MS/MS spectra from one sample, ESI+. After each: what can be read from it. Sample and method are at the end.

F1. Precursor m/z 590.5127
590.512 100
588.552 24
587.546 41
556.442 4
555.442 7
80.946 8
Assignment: Composition C35H69NNaO4+; not identified further. This ion alone may not settle the call. RT 10.2 min.

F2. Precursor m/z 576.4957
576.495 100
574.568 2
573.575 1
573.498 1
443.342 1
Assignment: Composition C34H67NNaO4+; not identified further. This ion alone may not settle the call. RT 10.1 min.

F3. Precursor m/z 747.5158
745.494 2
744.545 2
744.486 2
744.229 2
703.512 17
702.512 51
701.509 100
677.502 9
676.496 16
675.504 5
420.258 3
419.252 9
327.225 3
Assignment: Losses from the precursor: CH2O2 to 701.509. Candidate ion formulas, none certain: C40H76O10P+ 0.18. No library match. RT 10.8 min.

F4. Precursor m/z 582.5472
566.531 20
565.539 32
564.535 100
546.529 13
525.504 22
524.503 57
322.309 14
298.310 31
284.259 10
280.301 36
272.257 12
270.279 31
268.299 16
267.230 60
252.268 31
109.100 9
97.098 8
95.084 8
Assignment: Ion C36H72NO4+, likely [M+H]+ of C36H71NO4; structure open. Confidence 0.81. RT 10.5 min.
Peaks: 95.084 C7H11+; 109.100 C8H13+; 252.268 C17H34N+; 267.230 C17H31O2+; 268.299 C18H38N+; 270.279 C17H36NO+; 272.257 C16H34NO2+; 298.310 C19H40NO+; 322.309 C21H40NO+; 524.503 C33H66NO3+; 564.535 C36H70NO3+

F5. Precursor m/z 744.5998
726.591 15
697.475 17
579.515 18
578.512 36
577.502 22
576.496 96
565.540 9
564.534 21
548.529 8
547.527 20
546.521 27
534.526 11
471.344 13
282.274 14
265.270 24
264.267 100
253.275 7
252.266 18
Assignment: A weak lead: HexCer 36:1;O3, C42H81NO9, [M+H]+. Confidence 0.56. RT 10.1 min.
Peaks: 252.266 C17H34N+; 264.267 C18H34N+; 282.274 C18H36NO+; 546.521 C36H68NO2+; 564.534 C36H70NO3+; 578.512 C36H68NO4+

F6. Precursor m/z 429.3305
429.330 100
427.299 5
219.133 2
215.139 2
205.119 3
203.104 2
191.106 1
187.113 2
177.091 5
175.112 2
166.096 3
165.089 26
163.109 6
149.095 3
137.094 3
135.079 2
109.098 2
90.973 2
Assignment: Candidate ion formulas, none certain: C23H45N2O5+ 0.38; C28H45O3+ 0.15. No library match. RT 9.7 min.

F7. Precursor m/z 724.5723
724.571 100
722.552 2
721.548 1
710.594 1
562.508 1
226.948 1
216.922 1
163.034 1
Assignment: Composition C40H79NNaO8+; not identified further. This ion alone may not settle the call. RT 9.9 min.

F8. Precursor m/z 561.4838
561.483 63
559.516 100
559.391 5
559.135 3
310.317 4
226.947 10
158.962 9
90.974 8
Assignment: Tentative composition C36H65O4+. This spectrum alone may not be enough to confirm it. Much of the strong signal is not assigned to this ion. RT 12.1 min.

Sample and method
Species: Homo sapiens
Acquired on: maXis
Study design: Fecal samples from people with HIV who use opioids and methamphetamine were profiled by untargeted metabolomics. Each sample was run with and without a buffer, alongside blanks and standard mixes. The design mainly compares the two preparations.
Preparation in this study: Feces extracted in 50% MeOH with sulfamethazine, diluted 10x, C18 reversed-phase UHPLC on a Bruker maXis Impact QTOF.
Run details: treatment: no buffer; extract: 50% methanol; method: C18 RP-UHPLC, Bruker maXis Impact; material: feces; clinical group: HIV infection with opioid and methamphetamine addiction
Study: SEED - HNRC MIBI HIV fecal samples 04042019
